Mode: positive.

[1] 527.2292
116.0724 (4, C5H10NO2+), 120.0855 (5), 148.0259 (4, C4H6NO5+), 200.0694 (4), 271.0862 (100), 272.0923 (23), 273.0993 (18, C13H13N4O3+), 274.1037 (7), 299.0806 (7), 302.0947 (5), 525.2922 (4)
Interpretation: Tentative composition C30H31N4O5+. (p = 0.60). Elutes at 305 s.

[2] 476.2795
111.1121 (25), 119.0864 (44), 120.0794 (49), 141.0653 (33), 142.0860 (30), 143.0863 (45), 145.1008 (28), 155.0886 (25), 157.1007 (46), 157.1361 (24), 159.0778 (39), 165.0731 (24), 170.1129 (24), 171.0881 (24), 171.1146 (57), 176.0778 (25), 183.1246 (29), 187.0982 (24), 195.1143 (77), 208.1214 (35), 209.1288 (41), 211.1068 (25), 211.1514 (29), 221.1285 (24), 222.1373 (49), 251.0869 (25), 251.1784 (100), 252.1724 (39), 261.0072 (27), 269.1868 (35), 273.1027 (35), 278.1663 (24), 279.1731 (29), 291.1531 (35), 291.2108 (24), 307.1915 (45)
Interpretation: Tentative composition C30H38NO4+. Some main peaks are unassigned, so the spectrum may be mixed. Elutes at 308 s.

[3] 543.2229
115.0637 (10), 128.0477 (9), 132.0538 (10), 150.9680 (11), 196.9398 (9), 217.1149 (10), 232.0742 (34), 238.0709 (10, C11H12NO5+), 247.0578 (16), 257.0480 (10), 260.0699 (71), 261.0709 (14), 270.8314 (10), 271.0856 (11), 287.0830 (100), 288.0811 (31), 288.1182 (15, C11H18N3O6+), 299.0843 (16, C19H11N2O2+), 305.0907 (40), 313.9110 (10), 315.0779 (47, C19H11N2O3+), 316.0692 (16), 317.0965 (10), 333.0864 (46), 333.3439 (10), 334.0907 (14), 342.9142 (13), 360.2592 (10), 364.1502 (10, C17H22N3O6+), 368.9775 (9), 382.1522 (64), 383.1573 (22), 400.1653 (61, C24H22N3O3+), 433.9284 (11), 454.9362 (14), 538.6272 (10)
Interpretation: Tentative composition C30H31N4O6+. (p = 0.62). Elutes at 310 s.
Chance of each structure for C30H27N3O6 [M+NH4]+: CCOC(=O)c1ccc(NC(=O)Cn2nc(-c3ccccc3)c(-c3ccccc3)c(C(=O)OCC)c2=O)cc1 12%; other 88%

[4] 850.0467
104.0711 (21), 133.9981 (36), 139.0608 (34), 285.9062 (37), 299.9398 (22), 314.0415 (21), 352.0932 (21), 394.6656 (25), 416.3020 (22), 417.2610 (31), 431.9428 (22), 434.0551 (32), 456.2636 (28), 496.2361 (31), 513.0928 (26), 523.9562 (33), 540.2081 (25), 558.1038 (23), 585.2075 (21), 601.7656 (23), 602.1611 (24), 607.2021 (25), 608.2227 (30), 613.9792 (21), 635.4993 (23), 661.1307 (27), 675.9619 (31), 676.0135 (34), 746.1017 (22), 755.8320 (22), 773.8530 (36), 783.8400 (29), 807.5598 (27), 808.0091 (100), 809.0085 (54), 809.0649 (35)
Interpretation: Mass differences fit C3H6 to 808.0091. Fragments with one fitting formula: 104.0711 C4H10NO2+. Elutes at 311 s.

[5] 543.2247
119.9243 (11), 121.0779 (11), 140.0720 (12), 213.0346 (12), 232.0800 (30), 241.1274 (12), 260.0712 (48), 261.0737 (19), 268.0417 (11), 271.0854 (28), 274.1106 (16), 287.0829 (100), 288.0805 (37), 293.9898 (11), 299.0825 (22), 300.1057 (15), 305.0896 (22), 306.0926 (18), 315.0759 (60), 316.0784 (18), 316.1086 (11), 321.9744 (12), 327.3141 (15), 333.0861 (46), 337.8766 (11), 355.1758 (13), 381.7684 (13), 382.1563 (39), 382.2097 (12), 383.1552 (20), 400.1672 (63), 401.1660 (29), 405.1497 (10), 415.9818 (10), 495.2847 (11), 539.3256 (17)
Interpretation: Tentative formulas, best first: C33H32N2NaO4+ 0.50. Elutes at 312 s.

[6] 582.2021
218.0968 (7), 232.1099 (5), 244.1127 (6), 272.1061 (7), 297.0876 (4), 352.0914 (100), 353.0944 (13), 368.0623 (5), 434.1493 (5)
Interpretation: Tentative formulas, best first: C27H37ClN3O7S+ 0.12. Elutes at 314 s.

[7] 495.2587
107.0710 (25, C4H11O3+), 112.0793 (25), 119.0611 (35, C7H7N2+), 120.0787 (21), 121.0645 (20, C8H9O+), 133.0345 (23), 135.0564 (32, C7H7N2O+), 135.0785 (23, C4H11N2O3+), 144.0572 (17), 147.0553 (75, C8H7N2O+), 148.0621 (18, C5H10NO4+), 149.1273 (22, C6H17N2O2+), 155.0499 (19, C11H7O+), 161.0745 (21), 161.1181 (20, C8H17O3+), 163.1241 (62, C10H15N2+), 174.8967 (18), 175.0493 (22, C9H7N2O2+), 176.0942 (19), 178.0323 (23), 179.0447 (24, C8H7N2O3+), 189.1017 (30, C11H13N2O+), 190.0600 (22, C9H8N3O2+), 191.1179 (18, C11H15N2O+), 212.8745 (18), 217.0980 (56, C12H13N2O2+), 218.0996 (28, C16H12N+), 225.1711 (20, C11H21N4O+), 231.1807 (22, C10H23N4O2+), 241.1239 (20, C16H17O2+), 264.1194 (24), 275.1789 (18), 302.1880 (100), 305.1453 (20), 416.2491 (19), 434.2747 (19)
Interpretation: [M+H]+ of C27H34N4O5; probably CCC(C)C(NC(=O)N1c2ccccc2NC(=O)C1C(C)C)C(=O)NC(Cc1ccccc1)C(=O)O or a near isomer. (p = 0.82). Elutes at 316 s.
Chance of each structure for C27H34N4O5 [M+H]+: CCC(C)C(NC(=O)N1c2ccccc2NC(=O)C1C(C)C)C(=O)NC(Cc1ccccc1)C(=O)O 23%; CC(C)CC(NC(=O)N1c2ccccc2NC(=O)C1C(C)C)C(=O)NC(Cc1ccccc1)C(=O)O 14%; other 63%

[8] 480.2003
102.8968 (3), 115.9750 (4), 138.0539 (7), 156.0661 (5, C7H10NO3+), 157.0764 (3), 179.0565 (7, C6H11O6+), 180.0590 (6), 181.0728 (3, C6H13O6+), 199.1341 (4, C11H19O3+), 219.1115 (4), 244.1033 (3), 247.0351 (4, C14H8NaO3+), 251.9836 (4), 259.0903 (4), 269.9347 (3), 282.0812 (4), 325.1328 (3), 327.0831 (7, C16H16NaO6+), 341.1034 (3), 343.1502 (3, C18H24NaO5+), 351.4065 (3), 365.0502 (4), 365.1400 (5), 366.1291 (5, C19H21NNaO5+), 383.1480 (15), 386.1086 (4), 394.1360 (4), 402.1512 (4, C19H25NNaO7+), 424.1384 (17, C21H23NNaO7+), 425.1386 (7), 426.1460 (4), 458.1228 (4), 458.2048 (4), 476.1297 (5), 477.1350 (4), 480.2012 (100, precursor)
Interpretation: Tentatively CCCCc1cc(=O)oc2c3c(cc(OCC(=O)N4CCCC4C(=O)O)c12)OC(C)(C)CC3 (C25H31NO7, [M+Na]+). This ion alone may not settle the call. (p = 0.53). Elutes at 320 s.

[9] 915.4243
156.0645 (17, C7H10NO3+), 247.0974 (27, C14H15O4+), 287.0921 (7, C16H15O5+), 343.1561 (5, C20H23O5+), 402.1549 (54, C21H24NO7+), 403.1620 (15), 458.2181 (100), 459.2210 (25), 460.2218 (6)
Interpretation: Tentatively CCCCc1cc(=O)oc2c3c(cc(OCC(=O)N4CCCC4C(=O)O)c12)OC(C)(C)CC3 (C25H31NO7, [2M+H]+). This ion alone may not settle the call. (p = 0.51). Elutes at 320 s.

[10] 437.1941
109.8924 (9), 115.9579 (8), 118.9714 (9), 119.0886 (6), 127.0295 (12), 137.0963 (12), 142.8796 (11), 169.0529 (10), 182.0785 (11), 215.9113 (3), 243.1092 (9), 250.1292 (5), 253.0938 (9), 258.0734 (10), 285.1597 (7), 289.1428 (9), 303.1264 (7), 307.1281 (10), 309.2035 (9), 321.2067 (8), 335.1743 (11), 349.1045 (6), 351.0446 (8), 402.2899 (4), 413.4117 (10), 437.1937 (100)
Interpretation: Tentative composition C24H30NaO6+. This scan alone may not settle the call. Elutes at 321 s.

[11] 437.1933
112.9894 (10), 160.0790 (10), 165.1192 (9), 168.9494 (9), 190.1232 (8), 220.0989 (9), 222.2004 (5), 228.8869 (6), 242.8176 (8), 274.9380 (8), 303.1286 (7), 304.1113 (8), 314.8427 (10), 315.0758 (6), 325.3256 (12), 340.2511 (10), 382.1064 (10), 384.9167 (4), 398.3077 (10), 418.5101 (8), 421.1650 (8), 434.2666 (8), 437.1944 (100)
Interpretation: Tentative composition C24H30NaO6+. This scan alone may not settle the call. Elutes at 324 s.

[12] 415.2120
103.0563 (12, C8H7+), 107.0844 (13), 111.0409 (11, C4H8NaO2+), 113.0402 (11, C9H5+), 117.0674 (12), 119.0557 (11), 119.0843 (100), 120.0870 (14), 123.1142 (9), 134.9999 (6), 135.0769 (15, C7H12NaO+), 142.8938 (11), 158.9277 (14), 232.0759 (10), 240.8985 (5), 241.0777 (8), 258.9086 (9), 260.0666 (12), 270.0492 (13), 271.0936 (11, C14H16NaO4+), 286.1049 (17), 287.0780 (14), 287.0863 (19), 288.0811 (8), 289.1428 (11), 314.0931 (20), 315.0935 (7), 317.0928 (9), 317.1920 (12), 333.2858 (7), 341.1180 (11), 371.2367 (9)
Interpretation: [M+Na]+ of C22H32O6; a weak lead is CC(=O)OCC(=CC(=O)O)CCC1C(C=O)=CC(O)C2C(C)(C)CCCC12C or something close to it. This scan alone may not settle the call. (p = 0.53). Elutes at 324 s.
Chance of each structure for C22H32O6 [M+Na]+: CC(=O)OCC(=CC(=O)O)CCC1C(C=O)=CC(O)C2C(C)(C)CCCC12C 36%; other 64%

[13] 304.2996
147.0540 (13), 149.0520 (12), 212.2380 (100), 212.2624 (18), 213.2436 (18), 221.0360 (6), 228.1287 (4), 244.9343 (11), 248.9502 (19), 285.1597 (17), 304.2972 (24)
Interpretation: Tentative composition C21H38N+. Elutes at 334 s.

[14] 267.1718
98.9826 (100, H4O4P+), 99.0549 (6), 99.0786 (9), 162.0948 (16), 195.0896 (14)
Interpretation: Tentative composition C12H28O4P+. Likely class: Organic phosphoric acids and derivatives. (p = 0.64). Elutes at 349 s.
Chance of each structure for C12H27O4P [M+H]+: Tributyl phosphate, CCCCOP(=O)(OCCCC)OCCCC 25%; other 75%

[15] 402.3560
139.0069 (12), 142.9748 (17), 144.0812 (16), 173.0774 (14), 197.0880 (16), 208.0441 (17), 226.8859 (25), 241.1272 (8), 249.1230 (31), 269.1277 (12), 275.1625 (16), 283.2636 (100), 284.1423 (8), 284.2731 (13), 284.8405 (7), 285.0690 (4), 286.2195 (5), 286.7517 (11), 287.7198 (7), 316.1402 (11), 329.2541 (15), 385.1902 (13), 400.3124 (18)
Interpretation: Tentative composition C23H48NO4+. This scan alone may not settle the call. Some main peaks are unassigned, so the spectrum may be mixed. Elutes at 354 s.

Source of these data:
MS platform: maXis
Preparation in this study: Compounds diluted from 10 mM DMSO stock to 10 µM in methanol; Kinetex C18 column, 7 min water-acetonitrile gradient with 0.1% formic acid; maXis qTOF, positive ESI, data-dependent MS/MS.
Run details: run type: standard; method: Bruker maXis qTOF, positive ESI, C18 reversed phase LC-MS/MS; material: natural product library compound MLS000697730
Data set: NIH Natural Products Library
MassIVE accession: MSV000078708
